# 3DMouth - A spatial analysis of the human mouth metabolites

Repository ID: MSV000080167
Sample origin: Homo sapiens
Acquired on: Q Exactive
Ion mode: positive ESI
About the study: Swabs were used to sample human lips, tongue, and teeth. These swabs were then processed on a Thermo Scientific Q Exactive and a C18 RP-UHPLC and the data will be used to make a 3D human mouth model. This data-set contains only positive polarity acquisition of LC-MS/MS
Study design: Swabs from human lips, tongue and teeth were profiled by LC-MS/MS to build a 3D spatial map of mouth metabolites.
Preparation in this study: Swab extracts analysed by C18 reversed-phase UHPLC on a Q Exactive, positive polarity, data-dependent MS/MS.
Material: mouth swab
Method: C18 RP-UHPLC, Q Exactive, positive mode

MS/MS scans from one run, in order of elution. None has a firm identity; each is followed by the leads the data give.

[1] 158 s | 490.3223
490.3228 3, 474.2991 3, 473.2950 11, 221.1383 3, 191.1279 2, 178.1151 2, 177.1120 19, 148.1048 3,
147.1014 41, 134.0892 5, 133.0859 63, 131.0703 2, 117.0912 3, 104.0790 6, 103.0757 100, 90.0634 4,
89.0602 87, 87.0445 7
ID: Likely COCCOCCOCCOCCOCCOCCOCCOCCOCCOCCO (C21H44O11, [M+NH4]+). Likely class: Organooxygen compounds.
Annotated peaks: 87.0445 = C4H7O2+ | 89.0602 = C4H9O2+ | 103.0757 = C5H11O2+ (piece *CCOCCOC) | 147.1014 = C7H15O3+ (piece *CCOCCOCCOC) | 177.1120 = C8H17O4+ | 473.2950 = C21H45O11+ (loss of NH3) | 490.3228 = C21H48NO11+ precursor
Candidates for C21H44O11 [M+NH4]+, with the chance of each: COCCOCCOCCOCCOCCOCCOCCOCCOCCOCCO (0.75) | none of these (0.25)

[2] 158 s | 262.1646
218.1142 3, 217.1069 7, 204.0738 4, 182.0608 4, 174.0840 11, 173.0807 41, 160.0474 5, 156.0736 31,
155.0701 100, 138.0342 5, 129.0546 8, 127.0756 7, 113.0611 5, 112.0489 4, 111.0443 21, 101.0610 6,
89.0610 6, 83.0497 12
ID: Tentative composition C12H24NO5+. This scan alone may not settle the call. Some main peaks are unassigned, so the spectrum may be mixed.

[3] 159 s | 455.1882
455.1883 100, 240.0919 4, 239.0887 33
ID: Tentative composition C20H32NaO10+. This ion alone may not settle the call.

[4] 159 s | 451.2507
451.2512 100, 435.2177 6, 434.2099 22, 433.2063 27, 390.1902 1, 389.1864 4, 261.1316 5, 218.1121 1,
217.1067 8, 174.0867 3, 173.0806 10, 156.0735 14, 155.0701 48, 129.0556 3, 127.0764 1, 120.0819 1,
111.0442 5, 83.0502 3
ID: Likely nonaethylene glycol monomethyl ether, COCCOCCOCCOCCOCCOCCOCCOCCOCCO (C19H40O10, [M+Na]+). Likely class: Organooxygen compounds. This ion alone may not settle the call.
Annotated peaks: 83.0502 = C5H7O+ | 111.0442 = C6H7O2+ | 129.0556 = C6H9O3+ | 261.1316 = C10H22NaO6+ | 435.2177 = C18H36NaO10+ (loss of CH4) | 451.2512 = C19H40NaO10+ precursor

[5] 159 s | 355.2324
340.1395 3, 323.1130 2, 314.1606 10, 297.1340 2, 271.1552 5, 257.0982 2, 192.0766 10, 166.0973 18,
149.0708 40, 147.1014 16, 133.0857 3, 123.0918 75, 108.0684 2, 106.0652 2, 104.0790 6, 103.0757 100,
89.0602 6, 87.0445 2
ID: Tentatively COCCOCCOCCOCCOCCOCCOCCOC (C16H34O8, [M+H]+).

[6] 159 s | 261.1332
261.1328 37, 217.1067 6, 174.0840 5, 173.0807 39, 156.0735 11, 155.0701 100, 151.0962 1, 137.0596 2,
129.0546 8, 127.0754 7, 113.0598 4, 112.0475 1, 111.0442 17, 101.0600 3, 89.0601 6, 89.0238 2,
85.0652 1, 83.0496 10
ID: Tentative composition C12H21O6+. Possibly formed in the source.
Annotated peaks: 83.0496 = C5H7O+ | 89.0601 = C4H9O2+ | 111.0442 = C6H7O2+ | 127.0754 = C7H11O2+ | 129.0546 = C6H9O3+ | 261.1328 = C12H21O6+ precursor

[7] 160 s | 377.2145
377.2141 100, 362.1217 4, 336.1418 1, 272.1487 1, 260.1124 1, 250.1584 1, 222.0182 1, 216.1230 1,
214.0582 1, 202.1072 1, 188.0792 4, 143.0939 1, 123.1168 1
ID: Ion formula C16H34NaO8+; adduct and structure open. This ion alone may not settle the call.

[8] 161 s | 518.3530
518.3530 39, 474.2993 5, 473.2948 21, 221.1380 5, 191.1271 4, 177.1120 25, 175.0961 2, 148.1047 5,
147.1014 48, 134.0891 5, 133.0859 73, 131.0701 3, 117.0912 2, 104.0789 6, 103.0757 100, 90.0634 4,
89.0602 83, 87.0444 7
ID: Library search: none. Formula: undetermined. Mass differences fit C2H7N to 473.2948. By mass alone: 89.0602 C4H9O2+, 87.0444 C4H7O2+. Possible markers: 89.0602 (polyethylene glycol unit).

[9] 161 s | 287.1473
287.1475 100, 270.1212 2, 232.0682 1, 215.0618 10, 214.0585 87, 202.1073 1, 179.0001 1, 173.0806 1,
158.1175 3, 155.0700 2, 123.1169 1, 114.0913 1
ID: Tentative composition C13H20N4NaO2+. This ion alone may not settle the call.
Annotated peaks: 214.0585 = C9H9N3NaO2+ (loss of C4H11N) | 287.1475 = C13H20N4NaO2+ precursor

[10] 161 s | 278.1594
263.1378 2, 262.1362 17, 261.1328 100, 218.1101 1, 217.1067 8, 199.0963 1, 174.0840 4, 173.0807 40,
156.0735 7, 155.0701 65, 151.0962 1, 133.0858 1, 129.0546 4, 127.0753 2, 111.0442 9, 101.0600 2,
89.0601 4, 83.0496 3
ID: Tentatively 1,4,7,10-tetraoxacyclohexadecane-11,16-dione, O=C1CCCCC(=O)OCCOCCOCCO1 (C12H20O6, [M+NH4]+).
Annotated peaks: 89.0601 = C4H9O2+ | 111.0442 = C6H7O2+ | 261.1328 = C12H21O6+ (loss of NH3)
Candidates for C12H20O6 [M+NH4]+, with the chance of each: 1,4,7,10-tetraoxacyclohexadecane-11,16-dione, O=C1CCCCC(=O)OCCOCCOCCO1 (0.61) | none of these (0.39)

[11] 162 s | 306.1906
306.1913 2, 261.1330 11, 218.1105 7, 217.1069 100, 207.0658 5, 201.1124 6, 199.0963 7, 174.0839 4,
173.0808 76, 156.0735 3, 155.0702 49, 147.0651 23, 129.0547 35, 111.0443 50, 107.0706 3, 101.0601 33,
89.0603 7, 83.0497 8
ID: Tentative composition C15H24N5O2+. This ion alone may not settle the call.
Annotated peaks: 83.0497 = C5H7O+ | 101.0601 = C5H9O2+ | 111.0443 = C6H7O2+ | 147.0651 = C7H7N4+ | 201.1124 = C11H13N4+ | 261.1330 = C13H17N4O2+ (loss of C2H7N) | 306.1913 = C15H24N5O2+ precursor

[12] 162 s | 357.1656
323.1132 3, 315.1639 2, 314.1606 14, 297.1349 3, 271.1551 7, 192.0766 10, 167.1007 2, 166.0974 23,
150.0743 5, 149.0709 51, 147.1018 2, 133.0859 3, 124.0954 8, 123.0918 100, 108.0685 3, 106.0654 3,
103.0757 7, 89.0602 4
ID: Tentative composition C17H21N6O3+.
Annotated peaks: 103.0757 = C5H11O2+ | 123.0918 = C7H11N2+ | 149.0709 = C8H9N2O+ | 166.0974 = C8H12N3O+ | 192.0766 = C9H10N3O2+ | 314.1606 = C16H20N5O2+ (loss of HNCO)

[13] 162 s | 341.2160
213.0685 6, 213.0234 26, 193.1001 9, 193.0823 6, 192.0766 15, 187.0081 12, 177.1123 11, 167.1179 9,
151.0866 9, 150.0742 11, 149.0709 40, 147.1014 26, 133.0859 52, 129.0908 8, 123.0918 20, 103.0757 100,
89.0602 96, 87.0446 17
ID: Ion C15H33O8+, likely [M+H]+ of C15H32O8; structure open.
Annotated peaks: 87.0446 = C4H7O2+ | 89.0602 = C4H9O2+ | 103.0757 = C5H11O2+ | 129.0908 = C7H13O2+ | 147.1014 = C7H15O3+ | 177.1123 = C8H17O4+
Candidates for C15H32O8 [M+H]+, with the chance of each: COCCOCCOCCOCCOCCOCCOCCO (0.27) | none of these (0.73)

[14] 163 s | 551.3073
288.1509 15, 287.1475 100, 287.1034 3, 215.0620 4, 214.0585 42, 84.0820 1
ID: Ion C26H40N8NaO4+, likely [2M+Na]+ of C13H20N4O2; structure open. Likely class: Benzene and substituted derivatives. This ion alone may not settle the call.

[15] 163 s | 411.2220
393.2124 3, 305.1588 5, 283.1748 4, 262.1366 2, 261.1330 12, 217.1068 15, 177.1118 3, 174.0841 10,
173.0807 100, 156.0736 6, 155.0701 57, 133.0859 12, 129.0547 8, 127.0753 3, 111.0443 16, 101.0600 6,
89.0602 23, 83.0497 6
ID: [M+H]+ of C18H34O10; a weak lead is O=C(O)CCCCC(=O)OCCOCCOCCOCCOCCOCCO or something close to it.
Annotated peaks: 83.0497 = C5H7O+ | 89.0602 = C4H9O2+ | 101.0600 = C5H9O2+ | 111.0443 = C6H7O2+ | 129.0547 = C6H9O3+ | 261.1330 = C12H21O6+ | 283.1748 = C12H27O7+ | 305.1588 = C14H25O7+
Candidates for C18H34O10 [M+H]+, with the chance of each: O=C(O)CCCCC(=O)OCCOCCOCCOCCOCCOCCO (0.37) | bis[2-[2-(2-hydroxyethoxy)ethoxy]ethyl] hexanedioate, O=C(CCCCC(=O)OCCOCCOCCO)OCCOCCOCCO (0.14) | none of these (0.49)

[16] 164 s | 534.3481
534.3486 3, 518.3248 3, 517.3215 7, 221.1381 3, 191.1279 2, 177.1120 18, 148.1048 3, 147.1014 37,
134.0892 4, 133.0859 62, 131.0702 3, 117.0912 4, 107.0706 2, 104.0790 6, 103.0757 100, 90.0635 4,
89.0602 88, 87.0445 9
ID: Likely COCCOCCOCCOCCOCCOCCOCCOCCOCCOCCOCCO (C23H48O12, [M+NH4]+). Likely class: Organooxygen compounds.
Annotated peaks: 87.0445 = C4H7O2+ | 89.0602 = C4H9O2+ | 103.0757 = C5H11O2+ (piece *CCOCCOC) | 147.1014 = C7H15O3+ (piece *CCOCCOCCOC) | 177.1120 = C8H17O4+ | 517.3215 = C23H49O12+ (loss of NH3) | 534.3486 = C23H52NO12+ precursor
Candidates for C23H48O12 [M+NH4]+, with the chance of each: COCCOCCOCCOCCOCCOCCOCCOCCOCCOCCOCCO (0.77) | none of these (0.23)

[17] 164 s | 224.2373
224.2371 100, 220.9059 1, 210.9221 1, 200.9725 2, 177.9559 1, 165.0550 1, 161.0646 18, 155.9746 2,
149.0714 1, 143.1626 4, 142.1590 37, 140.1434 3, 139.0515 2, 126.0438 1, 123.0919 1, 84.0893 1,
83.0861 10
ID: Ion C15H30N+, likely [M+H]+ of C15H29N; structure open.
Annotated peaks: 83.0861 = C6H11+ | 140.1434 = C9H18N+ (loss of C6H12) | 142.1590 = C9H20N+ (loss of C6H10) | 224.2371 = C15H30N+ precursor

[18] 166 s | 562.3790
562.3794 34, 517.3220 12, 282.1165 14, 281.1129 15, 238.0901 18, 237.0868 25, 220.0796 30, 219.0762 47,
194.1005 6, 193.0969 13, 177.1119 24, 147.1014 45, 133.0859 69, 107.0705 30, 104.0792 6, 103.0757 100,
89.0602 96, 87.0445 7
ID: Tentative composition C25H56NO12+.
Annotated peaks: 87.0445 = C4H7O2+ | 89.0602 = C4H9O2+ | 103.0757 = C5H11O2+ | 107.0705 = C4H11O3+ | 147.1014 = C7H15O3+ | 177.1119 = C8H17O4+ | 220.0796 = C8H14NO6+ | 238.0901 = C8H16NO7+ | 517.3220 = C23H49O12+ (loss of C2H7N) | 562.3794 = C25H56NO12+ precursor

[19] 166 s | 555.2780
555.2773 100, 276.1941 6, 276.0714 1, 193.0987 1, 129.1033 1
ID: Tentatively COCCOCCOCCOCCOCCOCCOCCOCCOCCOCCOCCO (C23H48O12, [M+K]+). This ion alone may not settle the call.
Annotated peaks: 193.0987 = C10H18KO+ | 555.2773 = C23H48KO12+ precursor

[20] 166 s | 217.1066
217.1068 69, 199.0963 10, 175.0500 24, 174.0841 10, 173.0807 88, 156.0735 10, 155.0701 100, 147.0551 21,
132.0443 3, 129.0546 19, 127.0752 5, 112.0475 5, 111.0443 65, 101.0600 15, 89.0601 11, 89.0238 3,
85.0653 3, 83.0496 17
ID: Tentative composition C10H17O5+. Possibly formed in the source.
Annotated peaks: 83.0496 = C5H7O+ | 89.0601 = C4H9O2+ | 101.0600 = C5H9O2+ | 111.0443 = C6H7O2+ | 127.0752 = C7H11O2+ (loss of C3H6O3) | 129.0546 = C6H9O3+ (loss of C4H8O2) | 199.0963 = C10H15O4+ (loss of H2O)

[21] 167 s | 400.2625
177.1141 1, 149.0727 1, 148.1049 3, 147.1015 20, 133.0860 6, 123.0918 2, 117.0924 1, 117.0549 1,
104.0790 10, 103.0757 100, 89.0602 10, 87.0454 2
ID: Tentative composition C18H39O9+. The selected precursor is its M+1 isotope peak.

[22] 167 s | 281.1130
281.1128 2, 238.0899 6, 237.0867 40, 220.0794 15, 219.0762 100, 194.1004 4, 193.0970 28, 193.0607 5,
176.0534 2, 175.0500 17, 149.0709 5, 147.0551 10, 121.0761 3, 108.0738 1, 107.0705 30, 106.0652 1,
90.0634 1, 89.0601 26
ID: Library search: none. Formula candidates: C13H17N2O5+ 0.51. Top candidate: [M+H]+ of C13H16N2O5. Assuming C13H17N2O5+: main product ions: 237.0867 C11H13N2O4+, 219.0762 C11H11N2O3+, 193.0970 C10H13N2O2+, 193.0607 C9H9N2O3+, 175.0500 C9H7N2O2+, 149.0709 C8H9N2O+, 147.0551 C8H7N2O+, 107.0705 C4H11O3+, 89.0601 C4H9O2+.

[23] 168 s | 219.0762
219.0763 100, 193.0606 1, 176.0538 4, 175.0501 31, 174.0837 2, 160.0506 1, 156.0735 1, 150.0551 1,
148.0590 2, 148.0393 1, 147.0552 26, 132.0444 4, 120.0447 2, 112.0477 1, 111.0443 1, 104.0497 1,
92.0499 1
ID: Ion C11H11N2O3+, likely [M+H]+ of C11H10N2O3; structure open.
Annotated peaks: 120.0447 = C7H6NO+ (loss of C4H5NO2) | 132.0444 = C8H6NO+ (loss of C3H5NO2) | 147.0552 = C8H7N2O+ (loss of C3H4O2) | 150.0551 = C8H8NO2+ (loss of C3H3NO) | 175.0501 = C9H7N2O2+ (loss of C2H4O) | 219.0763 = C11H11N2O3+ precursor

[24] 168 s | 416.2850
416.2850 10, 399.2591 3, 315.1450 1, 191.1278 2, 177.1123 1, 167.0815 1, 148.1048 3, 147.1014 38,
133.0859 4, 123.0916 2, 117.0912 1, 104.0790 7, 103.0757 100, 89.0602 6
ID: Likely COCCOCCOCCOCCOCCOCCOCCOCCOC (C18H38O9, [M+NH4]+). Likely class: Organooxygen compounds.
Annotated peaks: 89.0602 = C4H9O2+ (piece *COCCOC) | 103.0757 = C5H11O2+ (piece *CCOCCOC) | 147.1014 = C7H15O3+ (piece *CCOCCOCCOC) | 416.2850 = C18H42NO9+ precursor
Candidates for C18H38O9 [M+NH4]+, with the chance of each: COCCOCCOCCOCCOCCOCCOCCOCCOC (0.79) | none of these (0.21)

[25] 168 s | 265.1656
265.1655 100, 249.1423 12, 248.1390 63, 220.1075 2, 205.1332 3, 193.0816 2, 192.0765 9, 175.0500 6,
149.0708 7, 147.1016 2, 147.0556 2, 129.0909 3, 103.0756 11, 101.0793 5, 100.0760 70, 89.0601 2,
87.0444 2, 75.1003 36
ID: Ion C13H21N4O2+, likely [M+H]+ of C13H20N4O2; structure open.
Annotated peaks: 100.0760 = C5H10NO+ | 103.0756 = C5H11O2+ | 149.0708 = C8H9N2O+ | 192.0765 = C9H10N3O2+ (loss of C4H11N) | 205.1332 = C12H17N2O+ (loss of CH4N2O) | 248.1390 = C13H18N3O2+ (loss of NH3) | 265.1655 = C13H21N4O2+ precursor
